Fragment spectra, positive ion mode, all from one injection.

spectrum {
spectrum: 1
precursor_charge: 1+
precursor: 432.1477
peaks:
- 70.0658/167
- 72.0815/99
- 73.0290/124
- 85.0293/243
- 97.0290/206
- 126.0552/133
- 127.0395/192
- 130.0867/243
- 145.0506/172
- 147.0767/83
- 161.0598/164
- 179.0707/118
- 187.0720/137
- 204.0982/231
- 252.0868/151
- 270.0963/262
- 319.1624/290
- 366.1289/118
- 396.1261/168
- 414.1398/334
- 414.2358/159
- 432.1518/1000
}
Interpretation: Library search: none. No confident formula. Losses from the precursor: H2O to 414.1398, C6H10O5 to 270.0963, C6H12O6 to 252.0868. Small ions: 147.0767 C5H11N2O3+, 145.0506 C6H9O4+, 130.0867 C6H12NO2+, 127.0395 C6H7O3+, 126.0552 C6H8NO2+, 97.0290 C5H5O2+, 85.0293 C4H5O2+, 73.0290 C3H5O2+, 72.0815 C4H10N+, 70.0658 C4H8N+. Often a marker: 70.0658 (proline immonium); isomers are possible. Observed at 3.2 min.

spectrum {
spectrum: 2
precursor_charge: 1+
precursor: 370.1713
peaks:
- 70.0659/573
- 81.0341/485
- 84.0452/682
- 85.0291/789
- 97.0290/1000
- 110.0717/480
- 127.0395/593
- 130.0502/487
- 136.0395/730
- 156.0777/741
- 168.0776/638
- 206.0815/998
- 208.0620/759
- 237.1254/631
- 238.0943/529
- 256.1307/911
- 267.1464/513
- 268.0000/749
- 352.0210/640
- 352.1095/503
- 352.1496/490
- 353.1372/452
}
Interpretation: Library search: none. No confident formula. Small ions: 168.0776 C7H10N3O2+, 156.0777 C6H10N3O2+, 136.0395 C7H6NO2+, 130.0502 C5H8NO3+, 127.0395 C6H7O3+, 110.0717 C5H8N3+, 97.0290 C5H5O2+, 85.0291 C4H5O2+, 84.0452 C4H6NO+, 81.0341 C5H5O+, 70.0659 C4H8N+. Often a marker: 110.0717 (histidine immonium), 84.0452 (glutamate or glutamine fragment), 70.0659 (proline immonium); isomers are possible. Observed at 3.2 min.

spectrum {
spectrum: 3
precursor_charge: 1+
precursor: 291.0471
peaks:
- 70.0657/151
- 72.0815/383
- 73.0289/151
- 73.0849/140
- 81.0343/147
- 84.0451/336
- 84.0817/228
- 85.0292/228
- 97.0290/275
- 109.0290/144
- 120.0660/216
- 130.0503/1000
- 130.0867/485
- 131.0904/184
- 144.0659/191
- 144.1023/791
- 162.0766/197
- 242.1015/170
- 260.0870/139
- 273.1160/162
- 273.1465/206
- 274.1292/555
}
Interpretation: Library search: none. No confident formula. Small ions: 130.0503 C5H8NO3+, 109.0290 C6H5O2+, 97.0290 C5H5O2+, 85.0292 C4H5O2+, 84.0817 C5H10N+, 84.0451 C4H6NO+, 81.0343 C5H5O+, 73.0289 C3H5O2+, 72.0815 C4H10N+, 70.0657 C4H8N+. Often a marker: 84.0817 (lysine or pipecolate immonium), 84.0451 (glutamate or glutamine fragment), 70.0657 (proline immonium); isomers are possible. Observed at 3.0 min.

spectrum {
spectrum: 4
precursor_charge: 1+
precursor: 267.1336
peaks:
- 70.0659/1000 = C4H8N+
- 84.0816/68 = C5H10N+
- 136.0622/35
- 150.0917/280 = C9H12NO+
- 153.0412/64
- 162.0918/67 = C10H12NO+
- 168.0659/40
- 176.0709/62 = C10H10NO2+
- 222.0768/579 = C11H12NO4+
- 267.1349/349 = C13H19N2O4+ precursor
}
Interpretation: Tentative composition C13H19N2O4+. Estimated probability 0.57. Observed at 3.1 min.

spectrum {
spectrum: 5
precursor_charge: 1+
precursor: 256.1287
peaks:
- 84.0451/78 = C4H6NO+
- 97.0291/1000 = C5H5O2+
- 109.0290/48 = C6H5O2+
- 114.0555/68 = C5H8NO2+
- 127.0395/89 = C6H7O3+
- 130.0504/142 = C5H8NO3+
- 142.0504/166 = C6H8NO3+
- 180.0661/40 = C9H10NO3+
- 192.0659/76 = C10H10NO3+
- 226.0718/63
- 238.0713/117
- 256.1254/72
}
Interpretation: Tentative composition C11H18N3O4+. Estimated probability 0.72. Observed at 3.1 min.

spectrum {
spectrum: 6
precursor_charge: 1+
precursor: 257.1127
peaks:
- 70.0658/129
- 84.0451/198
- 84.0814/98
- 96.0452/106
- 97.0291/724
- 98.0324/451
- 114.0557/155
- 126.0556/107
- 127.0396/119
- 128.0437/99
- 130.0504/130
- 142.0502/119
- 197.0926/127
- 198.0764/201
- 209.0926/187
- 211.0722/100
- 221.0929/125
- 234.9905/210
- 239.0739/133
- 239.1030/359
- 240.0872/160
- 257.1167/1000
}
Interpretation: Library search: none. No confident formula. Losses from the precursor: NH3 to 240.0872, H2O to 239.1030, 2 H2O to 221.0929, C2H4O2 to 197.0926. Small ions: 142.0502 C6H8NO3+, 130.0504 C5H8NO3+, 127.0396 C6H7O3+, 126.0556 C6H8NO2+, 114.0557 C5H8NO2+, 97.0291 C5H5O2+, 96.0452 C5H6NO+, 84.0814 C5H10N+, 84.0451 C4H6NO+, 70.0658 C4H8N+. Often a marker: 84.0451 (glutamate or glutamine fragment), 70.0658 (proline immonium); isomers are possible. Observed at 3.2 min.

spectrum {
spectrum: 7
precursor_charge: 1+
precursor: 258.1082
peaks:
- 70.0659/156 = C4H8N+
- 84.0451/212 = C4H6NO+
- 84.0814/640 = C5H10N+
- 97.0289/31
- 97.0766/32
- 108.0449/98 = C6H6NO+
- 126.0554/365 = C6H8NO2+
- 130.0502/666 = C5H8NO3+
- 141.1026/50 = C7H13N2O+
- 169.0975/61 = C8H13N2O2+
- 195.0782/31
- 195.1130/128
- 213.1237/1000
- 240.0872/67
}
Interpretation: Tentative composition C10H16N3O5+. Estimated probability 0.85. Observed at 3.1 min.

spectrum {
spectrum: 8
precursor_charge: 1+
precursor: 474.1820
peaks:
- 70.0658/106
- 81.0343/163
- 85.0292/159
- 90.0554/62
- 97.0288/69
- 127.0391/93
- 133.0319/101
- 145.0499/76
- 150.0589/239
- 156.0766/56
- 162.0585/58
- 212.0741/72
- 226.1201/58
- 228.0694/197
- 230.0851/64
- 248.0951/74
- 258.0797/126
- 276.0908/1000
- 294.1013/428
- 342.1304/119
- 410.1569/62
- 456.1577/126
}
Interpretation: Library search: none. No confident formula. Small ions: 127.0391 C6H7O3+, 97.0288 C5H5O2+, 90.0554 C3H8NO2+, 85.0292 C4H5O2+, 81.0343 C5H5O+, 70.0658 C4H8N+. Observed at 3.1 min.

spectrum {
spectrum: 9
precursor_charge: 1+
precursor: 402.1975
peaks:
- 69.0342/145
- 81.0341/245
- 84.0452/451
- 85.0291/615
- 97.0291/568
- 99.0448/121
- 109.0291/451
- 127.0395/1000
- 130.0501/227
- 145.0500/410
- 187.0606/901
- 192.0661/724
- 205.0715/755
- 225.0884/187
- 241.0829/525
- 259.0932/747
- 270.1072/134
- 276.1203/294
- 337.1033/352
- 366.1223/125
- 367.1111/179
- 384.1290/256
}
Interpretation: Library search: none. No confident formula. Small ions: 145.0500 C6H9O4+, 130.0501 C5H8NO3+, 127.0395 C6H7O3+, 109.0291 C6H5O2+, 99.0448 C5H7O2+, 97.0291 C5H5O2+, 85.0291 C4H5O2+, 84.0452 C4H6NO+, 81.0341 C5H5O+, 69.0342 C4H5O+. Often a marker: 84.0452 (glutamate or glutamine fragment); isomers are possible. Observed at 3.1 min.

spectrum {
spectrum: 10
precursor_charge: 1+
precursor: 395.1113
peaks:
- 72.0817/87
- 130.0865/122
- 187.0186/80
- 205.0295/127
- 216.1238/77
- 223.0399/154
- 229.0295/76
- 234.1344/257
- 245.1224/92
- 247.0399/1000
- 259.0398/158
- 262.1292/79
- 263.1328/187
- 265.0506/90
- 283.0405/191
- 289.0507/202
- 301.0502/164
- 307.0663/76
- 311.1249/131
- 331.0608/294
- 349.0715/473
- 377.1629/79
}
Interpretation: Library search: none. Formula candidates: C14H23N2O9S+, score 0.70. The first would be C14H22N2O9S as [M+H]+. Assuming C14H23N2O9S+: peaks explained: 349.0715 C12H17N2O8S+, 331.0608 C12H15N2O7S+, 311.1249 C14H19N2O6+, 301.0502 C11H13N2O6S+, 289.0507 C10H13N2O6S+, 283.0405 C11H11N2O5S+, 265.0506 C8H13N2O6S+, 263.1328 C12H23O4S+, 262.1292 C11H20NO6+, 259.0398 C9H11N2O5S+, 247.0399 C8H11N2O5S+, 245.1224 C12H21O3S+, 234.1344 C10H20NO5+, 229.0295 C8H9N2O4S+, 223.0399 C6H11N2O5S+, 216.1238 C10H18NO4+, 130.0865 C6H12NO2+, 72.0817 C4H10N+. Losses from the precursor: C2H6O to 349.0715. Observed at 3.2 min.

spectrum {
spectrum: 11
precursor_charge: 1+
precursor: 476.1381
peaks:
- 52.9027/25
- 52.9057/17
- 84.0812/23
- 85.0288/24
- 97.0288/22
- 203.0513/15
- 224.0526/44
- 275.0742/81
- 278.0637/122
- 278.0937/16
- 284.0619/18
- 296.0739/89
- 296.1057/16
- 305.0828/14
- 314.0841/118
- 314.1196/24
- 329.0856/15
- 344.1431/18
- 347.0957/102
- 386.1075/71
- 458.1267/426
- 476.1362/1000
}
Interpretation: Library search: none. No confident formula. Small ions: 97.0288 C5H5O2+, 85.0288 C4H5O2+, 84.0812 C5H10N+. Observed at 3.1 min.

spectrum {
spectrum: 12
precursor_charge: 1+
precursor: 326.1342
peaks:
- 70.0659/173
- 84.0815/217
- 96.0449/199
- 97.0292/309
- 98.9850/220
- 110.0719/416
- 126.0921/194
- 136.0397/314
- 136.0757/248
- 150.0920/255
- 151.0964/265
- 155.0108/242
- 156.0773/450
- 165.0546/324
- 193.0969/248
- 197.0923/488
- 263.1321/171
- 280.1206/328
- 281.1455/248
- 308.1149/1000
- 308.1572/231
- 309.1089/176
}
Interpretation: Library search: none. No confident formula. Losses from the precursor: NH3 to 309.1089, C5H7NO3 to 197.0923. Small ions: 156.0773 C6H10N3O2+, 150.0920 C9H12NO+, 126.0921 C7H12NO+, 110.0719 C5H8N3+, 97.0292 C5H5O2+, 96.0449 C5H6NO+, 84.0815 C5H10N+, 70.0659 C4H8N+. Often a marker: 110.0719 (histidine immonium), 84.0815 (lysine or pipecolate immonium), 70.0659 (proline immonium); isomers are possible. Observed at 3.1 min.

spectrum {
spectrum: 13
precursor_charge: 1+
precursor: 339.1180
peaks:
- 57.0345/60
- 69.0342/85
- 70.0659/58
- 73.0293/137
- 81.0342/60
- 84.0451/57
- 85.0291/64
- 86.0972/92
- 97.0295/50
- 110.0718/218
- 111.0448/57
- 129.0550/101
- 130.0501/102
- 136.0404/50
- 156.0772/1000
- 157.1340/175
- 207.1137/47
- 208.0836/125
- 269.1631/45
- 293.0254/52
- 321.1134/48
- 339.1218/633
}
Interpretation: Tentative composition C15H19N2O7+. Another ion of the same compound would help confirm this. Observed at 3.1 min.

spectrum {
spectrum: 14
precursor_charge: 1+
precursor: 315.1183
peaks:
- 70.0660/513 = C4H8N+
- 72.0816/99 = C4H10N+
- 97.0292/95 = C5H5O2+
- 141.1027/138 = C7H13N2O+
- 150.0918/819 = C9H12NO+
- 153.0413/162
- 154.0866/122 = C8H12NO2+
- 168.0660/263 = C8H10NO3+
- 169.0975/129 = C8H13N2O2+
- 173.0912/102
- 180.1021/145 = C10H14NO2+
- 182.1181/287 = C10H16NO2+
- 183.1133/480 = C9H15N2O2+
- 198.1121/282
- 216.0871/103 = C9H14NO5+
- 249.1240/101
- 267.1346/1000
- 279.1374/89
- 297.0776/94
- 297.1096/283 = C13H17N2O6+
- 297.1470/220
- 315.1206/391 = C13H19N2O7+ precursor
}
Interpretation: Tentative composition C13H19N2O7+. Estimated probability 0.56. Observed at 3.3 min.

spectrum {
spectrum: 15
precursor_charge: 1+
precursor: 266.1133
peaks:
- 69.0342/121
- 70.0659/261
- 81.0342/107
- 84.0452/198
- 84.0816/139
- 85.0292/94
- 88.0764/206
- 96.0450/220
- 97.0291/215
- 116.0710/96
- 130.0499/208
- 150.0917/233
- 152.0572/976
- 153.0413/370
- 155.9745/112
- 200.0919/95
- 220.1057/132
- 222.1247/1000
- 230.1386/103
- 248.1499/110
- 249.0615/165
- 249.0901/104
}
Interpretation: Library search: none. No confident formula. Losses from the precursor: HCl to 230.1386, CO2 to 222.1247. Small ions: 150.0917 C9H12NO+, 116.0710 C5H10NO2+, 97.0291 C5H5O2+, 96.0450 C5H6NO+, 88.0764 C4H10NO+, 85.0292 C4H5O2+, 84.0816 C5H10N+, 84.0452 C4H6NO+, 81.0342 C5H5O+, 70.0659 C4H8N+, 69.0342 C4H5O+. Often a marker: 84.0452 (glutamate or glutamine fragment), 70.0659 (proline immonium); isomers are possible. Observed at 3.0 min.

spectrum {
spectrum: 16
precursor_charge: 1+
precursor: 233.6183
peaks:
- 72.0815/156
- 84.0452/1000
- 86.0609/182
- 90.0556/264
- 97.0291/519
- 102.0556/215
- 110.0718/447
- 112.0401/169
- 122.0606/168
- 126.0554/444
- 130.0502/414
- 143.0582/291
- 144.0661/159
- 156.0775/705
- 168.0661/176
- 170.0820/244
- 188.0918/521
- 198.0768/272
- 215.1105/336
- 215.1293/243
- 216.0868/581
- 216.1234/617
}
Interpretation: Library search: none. No confident formula. Observed at 3.2 min.

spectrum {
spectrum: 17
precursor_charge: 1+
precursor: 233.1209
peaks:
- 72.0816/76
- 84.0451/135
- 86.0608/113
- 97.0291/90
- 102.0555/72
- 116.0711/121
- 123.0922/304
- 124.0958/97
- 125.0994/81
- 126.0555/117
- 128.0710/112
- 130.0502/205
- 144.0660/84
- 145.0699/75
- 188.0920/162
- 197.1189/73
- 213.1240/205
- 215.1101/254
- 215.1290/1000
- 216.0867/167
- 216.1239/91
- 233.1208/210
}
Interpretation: Tentative composition C10H18NO5+. The selected precursor is its M+1 isotope peak. Observed at 3.0 min.

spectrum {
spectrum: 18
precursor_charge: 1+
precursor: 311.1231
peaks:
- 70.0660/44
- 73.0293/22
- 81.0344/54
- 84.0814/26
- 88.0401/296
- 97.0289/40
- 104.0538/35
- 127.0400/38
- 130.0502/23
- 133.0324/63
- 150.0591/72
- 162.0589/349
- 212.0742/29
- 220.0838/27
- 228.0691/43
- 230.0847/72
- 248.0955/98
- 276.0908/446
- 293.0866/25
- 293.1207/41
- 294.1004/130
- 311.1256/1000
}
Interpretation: Tentative composition C14H19N2O6+. Another ion of the same compound would help confirm this. Observed at 3.1 min.

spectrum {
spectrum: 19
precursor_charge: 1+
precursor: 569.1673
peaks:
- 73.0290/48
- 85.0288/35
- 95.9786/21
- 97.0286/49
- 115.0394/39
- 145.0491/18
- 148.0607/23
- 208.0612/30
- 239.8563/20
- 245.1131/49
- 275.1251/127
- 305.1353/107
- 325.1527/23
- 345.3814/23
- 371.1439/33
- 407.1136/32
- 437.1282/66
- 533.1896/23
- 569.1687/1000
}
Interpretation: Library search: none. No confident formula. Losses from the precursor: C5H8O4 to 437.1282. Small ions: 115.0394 C5H7O3+, 97.0286 C5H5O2+, 85.0288 C4H5O2+, 73.0290 C3H5O2+. Observed at 3.1 min.

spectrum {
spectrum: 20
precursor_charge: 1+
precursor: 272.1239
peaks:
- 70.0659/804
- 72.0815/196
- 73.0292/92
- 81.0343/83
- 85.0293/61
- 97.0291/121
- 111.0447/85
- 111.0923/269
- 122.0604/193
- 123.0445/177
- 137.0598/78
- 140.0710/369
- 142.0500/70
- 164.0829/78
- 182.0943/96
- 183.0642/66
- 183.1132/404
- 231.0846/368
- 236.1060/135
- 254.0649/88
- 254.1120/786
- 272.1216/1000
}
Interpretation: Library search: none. No confident formula. Small ions: 142.0500 C6H8NO3+, 140.0710 C7H10NO2+, 123.0445 C7H7O2+, 122.0604 C7H8NO+, 111.0923 C6H11N2+, 111.0447 C6H7O2+, 97.0291 C5H5O2+, 85.0293 C4H5O2+, 81.0343 C5H5O+, 73.0292 C3H5O2+, 72.0815 C4H10N+, 70.0659 C4H8N+. Often a marker: 70.0659 (proline immonium); isomers are possible. Observed at 3.3 min.

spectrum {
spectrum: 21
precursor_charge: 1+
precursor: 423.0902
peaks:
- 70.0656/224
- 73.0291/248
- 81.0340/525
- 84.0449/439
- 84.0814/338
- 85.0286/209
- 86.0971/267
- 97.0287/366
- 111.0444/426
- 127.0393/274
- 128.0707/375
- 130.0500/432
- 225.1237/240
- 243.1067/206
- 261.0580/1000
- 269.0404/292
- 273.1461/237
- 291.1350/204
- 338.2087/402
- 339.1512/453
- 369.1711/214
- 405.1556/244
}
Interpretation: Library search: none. No confident formula. Small ions: 130.0500 C5H8NO3+, 128.0707 C6H10NO2+, 127.0393 C6H7O3+, 111.0444 C6H7O2+, 97.0287 C5H5O2+, 86.0971 C5H12N+, 85.0286 C4H5O2+, 84.0814 C5H10N+, 84.0449 C4H6NO+, 81.0340 C5H5O+, 73.0291 C3H5O2+, 70.0656 C4H8N+. Often a marker: 86.0971 (leucine or isoleucine immonium), 84.0814 (lysine or pipecolate immonium), 84.0449 (glutamate or glutamine fragment); isomers are possible. Observed at 3.1 min.

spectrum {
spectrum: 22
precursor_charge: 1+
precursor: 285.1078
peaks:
- 70.0656/52 = C4H8N+
- 72.0816/47 = C4H10N+
- 85.0291/43 = C4H5O2+
- 97.0291/56 = C5H5O2+
- 110.0718/47
- 123.0060/83
- 123.0923/61 = C7H11N2+
- 155.0819/52 = C7H11N2O2+
- 156.0773/47
- 169.0364/43
- 182.0818/796 = C9H12NO3+
- 185.0432/74
- 197.0554/49
- 206.0806/49
- 207.0764/52 = C10H11N2O3+
- 239.1028/248 = C11H15N2O4+
- 249.0869/84
- 267.0634/46
- 267.0998/136 = C12H15N2O5+
- 268.0814/99
- 268.1192/76
- 285.1098/1000 = C12H17N2O6+ precursor
}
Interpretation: Ion C12H17N2O6+, likely [M+H]+ of C12H16N2O6; structure open. Class: Carboxylic acids and derivatives. Estimated probability 0.72. Observed at 3.2 min.

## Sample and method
Source given for the study: cereal vinegar sediment (food)
Mass spectrometer: Q Exactive HF-X
This injection: method: positive mode, HSS T3, Q Exactive HF-X; extract: 80% methanol; material: cereal vinegar sediment
Project: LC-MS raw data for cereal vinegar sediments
Tags: cereal vinegar sediment, LC-MS
MassIVE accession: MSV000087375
